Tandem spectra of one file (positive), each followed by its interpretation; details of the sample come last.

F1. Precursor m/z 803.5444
[89.0594,5]; [117.0885,5]; [186.1152,3]; [192.1383,6]; [281.2339,4]; [301.1400,5] [C16H22NaO4+]; [311.3011,6]; [335.2393,3]; [339.3219,3]; [340.3306,4]; [341.3412,4] [C22H45O2+]; [413.2152,4]; [413.2668,100] [C26H37O4+]; [414.2676,27]; [633.4891,4]; [743.9588,4]; [799.5472,12]; [799.6185,7]; [799.6631,4]; [799.9629,5]; [800.5406,7]; [800.6115,8]; [801.2177,4]; [801.4241,3]; [801.5356,10]; [801.5844,9]; [801.6246,10]; [803.5394,18] [precursor]
ID: Tentative composition C48H76NaO8+. Confidence 0.83. Elutes at 492 s.

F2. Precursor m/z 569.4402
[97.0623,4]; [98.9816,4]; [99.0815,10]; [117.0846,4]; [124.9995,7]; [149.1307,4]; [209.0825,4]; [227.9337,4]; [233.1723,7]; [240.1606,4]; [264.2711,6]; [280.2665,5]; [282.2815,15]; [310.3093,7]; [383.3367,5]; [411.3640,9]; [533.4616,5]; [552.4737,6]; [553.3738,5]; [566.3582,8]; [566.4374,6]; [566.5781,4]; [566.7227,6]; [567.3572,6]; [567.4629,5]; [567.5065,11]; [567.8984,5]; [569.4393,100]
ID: Losses from the precursor: HCl to 533.4616. Elutes at 522 s.

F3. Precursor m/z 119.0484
[81.0346,3]; [91.0531,18] [C7H7+ (CO lost)]; [92.0467,2]; [119.0489,100] [precursor]
ID: Tentative composition C8H7O+. Confidence 0.54. Elutes at 546 s.
Possible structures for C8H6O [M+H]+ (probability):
  Benzofuran, c1ccc2occc2c1, p=0.24
  something else, p=0.76

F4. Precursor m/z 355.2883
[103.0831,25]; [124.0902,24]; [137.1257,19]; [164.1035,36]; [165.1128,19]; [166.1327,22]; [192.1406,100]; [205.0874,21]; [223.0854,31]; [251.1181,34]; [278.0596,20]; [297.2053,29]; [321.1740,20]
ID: Fragments with one fitting formula: 166.1327 C9H16N3+. Elutes at 624 s.
